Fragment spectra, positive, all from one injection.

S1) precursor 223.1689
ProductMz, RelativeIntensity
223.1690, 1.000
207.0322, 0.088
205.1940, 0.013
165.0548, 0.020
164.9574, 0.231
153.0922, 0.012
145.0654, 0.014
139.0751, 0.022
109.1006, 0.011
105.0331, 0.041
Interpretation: Tentative composition C14H23O2+. Retention 751 s.

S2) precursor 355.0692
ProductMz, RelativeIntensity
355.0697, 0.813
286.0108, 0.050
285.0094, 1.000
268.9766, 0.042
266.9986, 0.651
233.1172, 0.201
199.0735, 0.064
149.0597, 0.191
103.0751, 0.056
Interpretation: Reads as siloxane background ion. Retention 803 s.

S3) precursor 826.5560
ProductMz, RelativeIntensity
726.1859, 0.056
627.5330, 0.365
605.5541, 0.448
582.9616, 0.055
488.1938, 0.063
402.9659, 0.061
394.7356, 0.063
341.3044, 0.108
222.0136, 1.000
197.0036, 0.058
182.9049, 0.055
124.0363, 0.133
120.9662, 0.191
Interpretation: Tentative composition C43H82NNaO10P+. Retention 767 s.
Candidates for C43H82NO10P [M+Na]+, with the chance of each: 0.07 CCCCCCCCC=CCCCCCCCC(=O)OC(COC(=O)CCCCCCCCCCCCCCCCC)COP(=O)(O)OCCNCC(=O)O; 0.06 PT(18:0/18:1(9Z)), CCCCCCCCC=CCCCCCCCC(=O)OC(COC(=O)CCCCCCCCCCCCCCCCC)COP(=O)(O)OC(C)C(N)C(=O)O; 0.87 something else
Annotated peaks: 124.0363 C4H7NNaO2+; 222.0136 C4H10NNaO6P+; 341.3044 C21H41O3+; 605.5541 C42H71NO+•

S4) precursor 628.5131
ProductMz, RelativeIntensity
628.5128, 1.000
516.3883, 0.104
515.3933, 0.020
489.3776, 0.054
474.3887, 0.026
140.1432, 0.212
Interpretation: Ranked ion formulas (unconfirmed): C36H70NO7+ (65% of fragment height). If C36H70NO7+: peaks explained: 516.3883 C28H54NO7+, 515.3933 C29H55O7+, 489.3776 C27H53O7+, 140.1432 C9H18N+. Retention 733 s.

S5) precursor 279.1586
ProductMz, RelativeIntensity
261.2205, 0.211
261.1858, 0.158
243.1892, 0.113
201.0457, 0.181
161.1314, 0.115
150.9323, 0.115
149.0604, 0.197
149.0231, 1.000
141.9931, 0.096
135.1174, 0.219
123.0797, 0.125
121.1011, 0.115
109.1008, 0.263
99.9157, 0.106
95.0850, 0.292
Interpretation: Likely formula C16H22O4 ([M+H]+, ion C16H23O4+). Likely class: Benzene and substituted derivatives. Retention 764 s.
Annotated peaks: 95.0850 C7H11+; 109.1008 C8H13+; 121.1011 C9H13+; 123.0797 C8H11O+; 135.1174 C10H15+; 149.0231 C8H5O3+; 149.0604 C9H9O2+; 161.1314 C12H17+

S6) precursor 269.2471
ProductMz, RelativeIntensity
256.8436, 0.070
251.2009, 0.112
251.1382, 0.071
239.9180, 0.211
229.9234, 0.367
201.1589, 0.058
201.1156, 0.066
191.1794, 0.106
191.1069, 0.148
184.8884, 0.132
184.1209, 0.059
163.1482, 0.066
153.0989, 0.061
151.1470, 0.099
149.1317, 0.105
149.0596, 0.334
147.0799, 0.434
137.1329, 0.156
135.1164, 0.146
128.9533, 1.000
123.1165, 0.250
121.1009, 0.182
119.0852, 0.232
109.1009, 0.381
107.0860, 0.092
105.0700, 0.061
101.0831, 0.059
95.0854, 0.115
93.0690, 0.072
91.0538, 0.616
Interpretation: Tentative composition C17H33O2+. This scan alone may not settle the call. Retention 759 s.

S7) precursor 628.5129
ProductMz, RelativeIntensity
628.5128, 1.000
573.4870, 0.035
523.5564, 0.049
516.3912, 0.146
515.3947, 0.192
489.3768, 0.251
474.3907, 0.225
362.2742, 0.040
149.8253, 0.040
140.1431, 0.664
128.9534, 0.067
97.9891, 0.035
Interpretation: Ranked ion formulas (unconfirmed): C36H70NO7+ (58% of fragment height). If C36H70NO7+: fragment formulas: 515.3947 C29H55O7+, 489.3768 C27H53O7+, 140.1431 C9H18N+. Retention 795 s.

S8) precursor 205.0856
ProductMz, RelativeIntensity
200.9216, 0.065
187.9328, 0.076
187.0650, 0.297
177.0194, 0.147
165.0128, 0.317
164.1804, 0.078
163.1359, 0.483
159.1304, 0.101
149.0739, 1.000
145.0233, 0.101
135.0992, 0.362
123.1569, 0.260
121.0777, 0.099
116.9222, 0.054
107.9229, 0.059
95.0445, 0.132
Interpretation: The ion is C12H13O3+. This scan alone may not settle the call. Much of the strong signal is not assigned to this ion. Retention 820 s.

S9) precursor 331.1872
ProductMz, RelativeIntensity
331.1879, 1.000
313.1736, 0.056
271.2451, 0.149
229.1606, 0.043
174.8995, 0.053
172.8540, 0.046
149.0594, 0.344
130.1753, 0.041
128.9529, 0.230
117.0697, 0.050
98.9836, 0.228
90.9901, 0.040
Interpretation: Tentative composition C18H28NaO4+. Retention 713 s.

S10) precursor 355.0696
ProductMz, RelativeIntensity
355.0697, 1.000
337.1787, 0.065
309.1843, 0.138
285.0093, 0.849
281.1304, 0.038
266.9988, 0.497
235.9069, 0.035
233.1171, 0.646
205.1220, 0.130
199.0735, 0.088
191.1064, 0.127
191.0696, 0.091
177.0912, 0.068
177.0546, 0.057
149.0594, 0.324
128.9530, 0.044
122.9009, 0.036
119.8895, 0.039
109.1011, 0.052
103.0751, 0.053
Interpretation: Fragments with one fitting formula: 109.1011 C8H13+, 103.0751 C5H11O2+. Retention 742 s.

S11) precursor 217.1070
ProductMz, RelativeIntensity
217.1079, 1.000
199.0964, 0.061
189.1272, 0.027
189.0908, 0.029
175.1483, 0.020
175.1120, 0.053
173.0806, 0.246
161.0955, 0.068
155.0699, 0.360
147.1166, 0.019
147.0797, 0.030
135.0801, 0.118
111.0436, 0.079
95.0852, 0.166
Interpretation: Tentative composition C10H17O5+. This spectrum alone may not be enough to confirm it. Retention 715 s.
Candidates, with the chance of each: 0.07 bis(2-hydroxyethyl) hexanedioate, O=C(CCCCC(=O)OCCO)OCCO as [M+H-H2O]+; 0.07 Lactone G (AA-DEG), O=C1CCCCC(=O)OCCOCCO1 as [M+H]+; 0.05 6-[2-(2-hydroxyethoxy)ethoxy]-6-oxohexanoic acid, O=C(O)CCCCC(=O)OCCOCCO as [M+H-H2O]+; 0.81 something else
Annotated peaks: 95.0852 C7H11+; 111.0436 C6H7O2+; 135.0801 C9H11O+ (loss of CH6O4); 155.0699 C8H11O3+ (loss of C2H6O2); 173.0806 C8H13O4+ (loss of C2H4O); 199.0964 C10H15O4+ (loss of H2O); 217.1079 precursor

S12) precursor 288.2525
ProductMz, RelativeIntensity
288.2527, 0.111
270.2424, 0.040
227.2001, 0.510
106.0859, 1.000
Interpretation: Likely Lauryl diethanolamide, CCCCCCCCCCCC(=O)N(CCO)CCO or a close isomer (C16H33NO3, [M+H]+). Likely class: Fatty Acyls. Retention 741 s.
Candidates for C16H33NO3 [M+H]+, with the chance of each: 0.43 Lauryl diethanolamide, CCCCCCCCCCCC(=O)N(CCO)CCO; 0.57 something else
Annotated peaks: 106.0859 C4H12NO2+; 227.2001 C14H27O2+ (loss of C2H7NO); 270.2424 C16H32NO2+ (loss of H2O); 288.2527 precursor

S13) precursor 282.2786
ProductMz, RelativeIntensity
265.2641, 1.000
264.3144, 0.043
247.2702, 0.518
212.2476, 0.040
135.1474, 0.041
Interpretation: Tentative composition C18H36NO+. Much of the strong signal is not assigned to this ion. Retention 737 s.

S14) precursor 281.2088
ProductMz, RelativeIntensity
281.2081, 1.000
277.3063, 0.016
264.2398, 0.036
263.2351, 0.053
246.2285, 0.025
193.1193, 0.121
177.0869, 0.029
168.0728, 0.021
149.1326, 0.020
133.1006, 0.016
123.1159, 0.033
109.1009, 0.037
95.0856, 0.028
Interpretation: Fragments with one fitting formula: 133.1006 C10H13+. Retention 760 s.

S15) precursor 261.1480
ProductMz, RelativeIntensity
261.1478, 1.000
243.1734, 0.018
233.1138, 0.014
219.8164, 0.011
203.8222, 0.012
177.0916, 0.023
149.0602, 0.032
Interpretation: Tentative composition C16H21O3+. Retention 776 s.

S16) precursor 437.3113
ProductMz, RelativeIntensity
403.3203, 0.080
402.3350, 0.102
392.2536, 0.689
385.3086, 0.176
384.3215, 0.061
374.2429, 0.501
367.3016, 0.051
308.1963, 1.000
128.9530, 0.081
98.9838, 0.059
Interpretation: Ranked ion formulas (unconfirmed): C23H41N4O4+ (48% of fragment height). Mass differences fit C2H7N to 392.2536. Retention 786 s.

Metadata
Source: Homo sapiens
Mass spectrometer: LTQ Orbitrap Velos
Preparation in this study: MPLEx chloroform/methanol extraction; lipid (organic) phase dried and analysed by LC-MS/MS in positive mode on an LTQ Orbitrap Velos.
Method: lipidomics, positive mode
Material: Calu-3 2B4 cells
Time: 0 hours
Treatment: MERS-CoV delta35 mutant infection
Data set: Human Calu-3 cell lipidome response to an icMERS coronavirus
